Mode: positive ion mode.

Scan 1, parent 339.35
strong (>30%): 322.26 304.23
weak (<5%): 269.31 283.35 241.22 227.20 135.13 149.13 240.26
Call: Tentative composition C22H44NO+. What was isolated is the M+1 isotope of that ion. Eluted at 2458 s. CE 35.

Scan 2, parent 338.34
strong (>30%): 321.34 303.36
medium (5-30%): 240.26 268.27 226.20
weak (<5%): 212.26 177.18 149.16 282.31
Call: Tentative composition C22H44NO+. This scan alone may not settle the call. Confidence 0.83. Eluted at 2457 s. CE 35.

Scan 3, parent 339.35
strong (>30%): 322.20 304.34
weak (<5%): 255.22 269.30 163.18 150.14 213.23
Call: Tentative composition C22H44NO+. What was isolated is the M+1 isotope of that ion. Eluted at 2455 s. CE 35.

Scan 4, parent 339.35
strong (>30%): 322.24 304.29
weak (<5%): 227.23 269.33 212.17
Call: Tentative composition C22H44NO+. What was isolated is the M+1 isotope of that ion. Eluted at 2453 s. CE 35.

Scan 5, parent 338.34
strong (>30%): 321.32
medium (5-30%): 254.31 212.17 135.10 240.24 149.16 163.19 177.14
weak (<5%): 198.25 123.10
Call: Tentative composition C22H44NO+. This scan alone may not settle the call. Eluted at 2456 s. CE 35.

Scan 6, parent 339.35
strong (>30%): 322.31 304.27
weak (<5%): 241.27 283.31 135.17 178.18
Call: Tentative composition C22H44NO+. What was isolated is the M+1 isotope of that ion. Confidence 0.71. Eluted at 2456 s. CE 35.

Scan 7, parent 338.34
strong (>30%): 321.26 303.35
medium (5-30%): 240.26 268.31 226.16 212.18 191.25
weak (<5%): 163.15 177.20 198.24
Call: Tentative composition C22H44NO+. This scan alone may not settle the call. Eluted at 2454 s. CE 35.

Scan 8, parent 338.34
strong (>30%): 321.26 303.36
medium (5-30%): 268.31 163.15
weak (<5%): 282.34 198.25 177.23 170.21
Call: Tentative composition C22H44NO+. This scan alone may not settle the call. Eluted at 2453 s. CE 35.

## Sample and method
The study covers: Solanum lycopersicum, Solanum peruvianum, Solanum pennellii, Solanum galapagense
Mass spectrometer: LTQ-FT (Thermo Fisher Scientific)
Sample: organism: Solanum pimpinellifolium; tissue: fruit; cultivar: LA1589
Data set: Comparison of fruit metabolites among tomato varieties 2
